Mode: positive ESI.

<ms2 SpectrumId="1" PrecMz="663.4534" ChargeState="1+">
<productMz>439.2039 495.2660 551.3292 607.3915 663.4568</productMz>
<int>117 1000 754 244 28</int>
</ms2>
Losses from the precursor: C4H8 to 607.3915. [M+H]+ of C42H63O4P, probably Tris(2,4-di-tert-butylphenyl)phosphate, CC(C)(C)c1ccc(OP(=O)(Oc2ccc(C(C)(C)C)cc2C(C)(C)C)Oc2ccc(C(C)(C)C)cc2C(C)(C)C)c(C(C)(C)C)c1. Class: Organic phosphoric acids and derivatives. Confidence 0.80. Observed at 4741 s.
Candidates for C42H63O4P [M+H]+, with the chance of each: Tris(2,4-di-tert-butylphenyl)phosphate, CC(C)(C)c1ccc(OP(=O)(Oc2ccc(C(C)(C)C)cc2C(C)(C)C)Oc2ccc(C(C)(C)C)cc2C(C)(C)C)c(C(C)(C)C)c1: 0.80; tris(3,5-ditert-butylphenyl) phosphate, CC(C)(C)c1cc(OP(=O)(Oc2cc(C(C)(C)C)cc(C(C)(C)C)c2)Oc2cc(C(C)(C)C)cc(C(C)(C)C)c2)cc(C(C)(C)C)c1: 0.04; none of these: 0.16

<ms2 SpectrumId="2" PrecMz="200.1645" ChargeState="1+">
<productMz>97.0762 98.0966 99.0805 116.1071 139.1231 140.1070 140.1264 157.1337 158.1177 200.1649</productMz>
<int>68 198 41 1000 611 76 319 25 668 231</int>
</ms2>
Losses from the precursor: C3H6 to 158.1177. C11H22NO2+; most likely C11H21NO2 as [M+H]+. No structure assigned. Confidence 0.74. Observed at 4742 s.

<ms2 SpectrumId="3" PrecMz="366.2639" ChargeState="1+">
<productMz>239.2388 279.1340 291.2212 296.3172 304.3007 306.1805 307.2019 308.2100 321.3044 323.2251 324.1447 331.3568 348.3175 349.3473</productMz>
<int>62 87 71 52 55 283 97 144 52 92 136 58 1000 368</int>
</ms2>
Ion formula probably C21H36NO4+. This scan alone may not settle the call. Some main peaks are unassigned, so the spectrum may be mixed. Observed at 4754 s.

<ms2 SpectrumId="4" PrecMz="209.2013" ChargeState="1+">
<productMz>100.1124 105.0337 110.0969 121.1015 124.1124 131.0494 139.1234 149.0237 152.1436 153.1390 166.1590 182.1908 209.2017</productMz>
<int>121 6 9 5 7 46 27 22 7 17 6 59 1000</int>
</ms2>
Losses from the precursor: HCN to 182.1908, C4H8 to 153.1390. Fragments: 182.1908 C12H24N+, 153.1390 C9H17N2+, 139.1234 C8H15N2+, 124.1124 C8H14N+, 110.0969 C7H12N+, 100.1124 C6H14N+. C13H25N2+; most likely C13H24N2 as [M+H]+. No structure assigned. Confidence 0.79. Observed at 4757 s.

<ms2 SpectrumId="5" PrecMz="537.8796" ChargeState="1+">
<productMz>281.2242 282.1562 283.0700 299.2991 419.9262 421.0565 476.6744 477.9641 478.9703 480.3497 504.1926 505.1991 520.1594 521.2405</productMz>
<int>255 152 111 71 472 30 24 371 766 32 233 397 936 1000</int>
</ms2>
Reads as inorganic or metal-containing ion. This scan alone may not settle the call. Confidence 0.78. Observed at 4762 s.

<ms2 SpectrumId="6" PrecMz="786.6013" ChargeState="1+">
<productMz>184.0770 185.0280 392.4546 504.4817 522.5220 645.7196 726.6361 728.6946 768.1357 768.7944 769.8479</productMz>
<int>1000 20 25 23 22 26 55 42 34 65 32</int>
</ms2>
Ion formula C44H85NO8P+; adduct and structure open. Observed at 4763 s.

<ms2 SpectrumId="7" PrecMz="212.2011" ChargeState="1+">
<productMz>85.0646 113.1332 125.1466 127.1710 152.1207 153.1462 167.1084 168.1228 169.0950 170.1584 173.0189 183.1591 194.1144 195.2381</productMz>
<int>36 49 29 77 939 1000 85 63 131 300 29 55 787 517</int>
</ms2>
Ion formula probably C13H26NO+. This scan alone may not settle the call. Some main peaks are unassigned, so the spectrum may be mixed. Observed at 4763 s.

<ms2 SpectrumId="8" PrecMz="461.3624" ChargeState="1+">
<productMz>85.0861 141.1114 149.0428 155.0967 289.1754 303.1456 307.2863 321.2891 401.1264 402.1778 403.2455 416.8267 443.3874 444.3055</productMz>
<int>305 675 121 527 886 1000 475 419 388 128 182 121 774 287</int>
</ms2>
Ion formula C29H49O4+; adduct and structure open. This scan alone may not settle the call. Some main peaks are unassigned, so the spectrum may be mixed. Observed at 4797 s.

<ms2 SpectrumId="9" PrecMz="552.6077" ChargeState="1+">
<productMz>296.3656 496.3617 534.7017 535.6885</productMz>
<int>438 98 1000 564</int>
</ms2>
Ion formula probably C37H78NO+. Observed at 4800 s.

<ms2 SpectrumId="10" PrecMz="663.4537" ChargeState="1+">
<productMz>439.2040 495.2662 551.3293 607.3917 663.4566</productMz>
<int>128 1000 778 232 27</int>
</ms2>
Losses from the precursor: C4H8 to 607.3917. [M+H]+ of C42H63O4P, probably Tris(2,4-di-tert-butylphenyl)phosphate, CC(C)(C)c1ccc(OP(=O)(Oc2ccc(C(C)(C)C)cc2C(C)(C)C)Oc2ccc(C(C)(C)C)cc2C(C)(C)C)c(C(C)(C)C)c1. Class: Organic phosphoric acids and derivatives. Confidence 0.80. Observed at 4801 s.
Candidates for C42H63O4P [M+H]+, with the chance of each: Tris(2,4-di-tert-butylphenyl)phosphate, CC(C)(C)c1ccc(OP(=O)(Oc2ccc(C(C)(C)C)cc2C(C)(C)C)Oc2ccc(C(C)(C)C)cc2C(C)(C)C)c(C(C)(C)C)c1: 0.80; tris(3,5-ditert-butylphenyl) phosphate, CC(C)(C)c1cc(OP(=O)(Oc2cc(C(C)(C)C)cc(C(C)(C)C)c2)Oc2cc(C(C)(C)C)cc(C(C)(C)C)c2)cc(C(C)(C)C)c1: 0.04; none of these: 0.16

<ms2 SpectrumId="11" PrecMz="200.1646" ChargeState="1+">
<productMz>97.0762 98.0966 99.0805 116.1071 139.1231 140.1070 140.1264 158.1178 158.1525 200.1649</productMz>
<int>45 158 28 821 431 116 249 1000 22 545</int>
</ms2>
Losses from the precursor: C3H6 to 158.1178. Fragment formulas: 158.1178 C8H16NO2+, 140.1070 C8H14NO+, 116.1071 C6H14NO+, 98.0966 C6H12N+. C11H22NO2+; most likely C11H21NO2 as [M+H]+. No structure assigned. Confidence 0.74. Observed at 4803 s.

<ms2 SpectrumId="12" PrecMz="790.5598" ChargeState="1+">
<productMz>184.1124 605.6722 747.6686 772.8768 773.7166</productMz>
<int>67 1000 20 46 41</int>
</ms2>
Ion formula C42H81NO10P+; adduct and structure open. This scan alone may not settle the call. Observed at 4808 s.

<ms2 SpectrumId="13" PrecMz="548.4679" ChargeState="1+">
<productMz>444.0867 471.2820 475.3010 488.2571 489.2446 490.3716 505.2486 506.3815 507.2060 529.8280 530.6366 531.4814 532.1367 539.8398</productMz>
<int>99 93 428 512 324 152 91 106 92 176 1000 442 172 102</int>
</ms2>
Ion formula probably C34H62NO4+. This scan alone may not settle the call. Some main peaks are unassigned, so the spectrum may be mixed. Observed at 4811 s.

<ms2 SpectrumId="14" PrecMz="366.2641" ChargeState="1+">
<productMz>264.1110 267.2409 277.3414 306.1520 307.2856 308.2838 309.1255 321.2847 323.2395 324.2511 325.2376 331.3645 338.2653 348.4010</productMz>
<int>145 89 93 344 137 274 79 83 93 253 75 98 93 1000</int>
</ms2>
Ion formula probably C21H36NO4+. This scan alone may not settle the call. Some main peaks are unassigned, so the spectrum may be mixed. Observed at 4815 s.

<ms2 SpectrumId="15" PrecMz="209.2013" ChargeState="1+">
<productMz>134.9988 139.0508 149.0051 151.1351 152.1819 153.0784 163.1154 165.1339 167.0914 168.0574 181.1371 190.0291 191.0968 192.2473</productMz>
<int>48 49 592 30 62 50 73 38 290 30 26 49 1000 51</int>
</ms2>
Ion formula C13H25N2+; adduct and structure open. This scan alone may not settle the call. Some main peaks are unassigned, so the spectrum may be mixed. Observed at 4818 s.

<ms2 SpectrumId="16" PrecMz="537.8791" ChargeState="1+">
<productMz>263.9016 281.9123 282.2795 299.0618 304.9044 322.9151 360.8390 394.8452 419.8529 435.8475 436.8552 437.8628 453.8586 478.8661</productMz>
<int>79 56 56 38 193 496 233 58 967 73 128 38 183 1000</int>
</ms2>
Reads as inorganic or metal-containing ion. Confidence 0.80. Observed at 4822 s.

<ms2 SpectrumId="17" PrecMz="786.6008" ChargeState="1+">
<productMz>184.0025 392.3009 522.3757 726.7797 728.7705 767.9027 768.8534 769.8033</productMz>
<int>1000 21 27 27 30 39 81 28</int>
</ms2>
Ion formula probably C44H85NO8P+. Confidence 0.72. Observed at 4823 s.

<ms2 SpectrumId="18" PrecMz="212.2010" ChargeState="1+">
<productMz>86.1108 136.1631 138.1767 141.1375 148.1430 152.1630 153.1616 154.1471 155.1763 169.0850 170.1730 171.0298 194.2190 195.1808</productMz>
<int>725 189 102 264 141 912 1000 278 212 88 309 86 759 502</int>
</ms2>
Ion formula probably C13H26NO+. Some main peaks are unassigned, so the spectrum may be mixed. Observed at 4824 s.

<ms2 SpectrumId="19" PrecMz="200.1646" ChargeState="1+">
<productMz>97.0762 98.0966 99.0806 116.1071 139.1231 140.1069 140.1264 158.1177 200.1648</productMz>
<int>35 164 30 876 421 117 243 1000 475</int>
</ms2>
Losses from the precursor: C3H6 to 158.1177. C11H22NO2+; most likely C11H21NO2 as [M+H]+. No structure assigned. Confidence 0.74. Observed at 4865 s.

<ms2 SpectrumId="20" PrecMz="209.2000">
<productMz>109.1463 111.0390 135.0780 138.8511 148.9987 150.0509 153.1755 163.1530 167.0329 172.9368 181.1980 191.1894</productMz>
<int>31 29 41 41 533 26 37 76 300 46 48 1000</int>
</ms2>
Ion formula probably C13H25N2+. This scan alone may not settle the call. Observed at 4880 s.

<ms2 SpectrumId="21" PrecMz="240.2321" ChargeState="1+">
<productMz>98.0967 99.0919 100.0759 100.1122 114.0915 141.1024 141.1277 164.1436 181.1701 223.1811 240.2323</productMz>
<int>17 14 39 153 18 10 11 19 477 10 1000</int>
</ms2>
Peaks explained: 100.1122 C6H14N+, 100.0759 C5H10NO+. Ion formula probably C15H30NO+. Observed at 4880 s.

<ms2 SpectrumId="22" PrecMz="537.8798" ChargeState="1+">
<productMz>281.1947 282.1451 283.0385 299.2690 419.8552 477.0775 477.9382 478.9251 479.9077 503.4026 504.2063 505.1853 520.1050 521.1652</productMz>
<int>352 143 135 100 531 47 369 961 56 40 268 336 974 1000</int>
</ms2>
Reads as inorganic or metal-containing ion. This scan alone may not settle the call. Confidence 0.78. Observed at 4884 s.

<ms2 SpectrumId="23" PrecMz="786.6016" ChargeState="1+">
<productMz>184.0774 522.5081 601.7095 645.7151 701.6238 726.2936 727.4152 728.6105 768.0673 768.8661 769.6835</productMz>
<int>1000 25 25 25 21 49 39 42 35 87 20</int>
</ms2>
Ion formula C44H85NO8P+; adduct and structure open. Observed at 4885 s.

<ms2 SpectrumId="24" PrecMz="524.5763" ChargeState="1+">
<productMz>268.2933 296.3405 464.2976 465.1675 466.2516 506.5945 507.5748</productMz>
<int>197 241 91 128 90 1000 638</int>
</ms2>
Ion formula probably C35H74NO+. Observed at 4901 s.

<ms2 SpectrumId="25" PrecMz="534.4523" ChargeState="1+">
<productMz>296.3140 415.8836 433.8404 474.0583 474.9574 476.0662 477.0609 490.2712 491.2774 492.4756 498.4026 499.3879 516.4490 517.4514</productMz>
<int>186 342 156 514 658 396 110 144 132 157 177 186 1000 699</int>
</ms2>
Ion formula probably C33H60NO4+. Observed at 4909 s.

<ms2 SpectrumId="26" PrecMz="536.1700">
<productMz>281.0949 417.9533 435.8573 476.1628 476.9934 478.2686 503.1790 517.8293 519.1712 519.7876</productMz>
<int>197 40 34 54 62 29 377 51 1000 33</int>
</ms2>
Reads as siloxane background ion. This scan alone may not settle the call. Confidence 0.93. Observed at 4920 s.

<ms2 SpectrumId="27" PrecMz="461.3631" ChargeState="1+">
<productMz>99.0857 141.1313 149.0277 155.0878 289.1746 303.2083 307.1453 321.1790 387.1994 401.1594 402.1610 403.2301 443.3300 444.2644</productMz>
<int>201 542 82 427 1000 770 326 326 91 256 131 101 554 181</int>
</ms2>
Ion formula probably C29H49O4+. This scan alone may not settle the call. Some main peaks are unassigned, so the spectrum may be mixed. Observed at 4921 s.

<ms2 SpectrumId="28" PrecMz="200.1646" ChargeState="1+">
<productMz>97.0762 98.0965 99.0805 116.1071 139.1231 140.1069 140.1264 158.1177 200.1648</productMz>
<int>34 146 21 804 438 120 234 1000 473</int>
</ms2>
Losses from the precursor: C3H6 to 158.1177. Fragment formulas: 158.1177 C8H16NO2+, 140.1069 C8H14NO+, 116.1071 C6H14NO+, 98.0965 C6H12N+. C11H22NO2+; most likely C11H21NO2 as [M+H]+. No structure assigned. Confidence 0.74. Observed at 4929 s.

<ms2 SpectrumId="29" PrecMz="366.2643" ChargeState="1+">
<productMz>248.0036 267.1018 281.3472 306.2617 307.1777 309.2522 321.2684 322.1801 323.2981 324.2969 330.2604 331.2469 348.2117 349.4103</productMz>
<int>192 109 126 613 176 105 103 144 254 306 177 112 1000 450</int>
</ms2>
Ion formula probably C21H36NO4+. Some main peaks are unassigned, so the spectrum may be mixed. Observed at 4941 s.

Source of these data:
Organism: Homo sapiens
Acquired on: LTQ Orbitrap Velos
Time: 36 h
Treatment: mock infection
Method: lipidomics, positive mode, LC-MS/MS, LTQ Orbitrap Velos
Material: primary human airway epithelial cells
Extract: MPLEx chloroform/methanol, lipid phase
Data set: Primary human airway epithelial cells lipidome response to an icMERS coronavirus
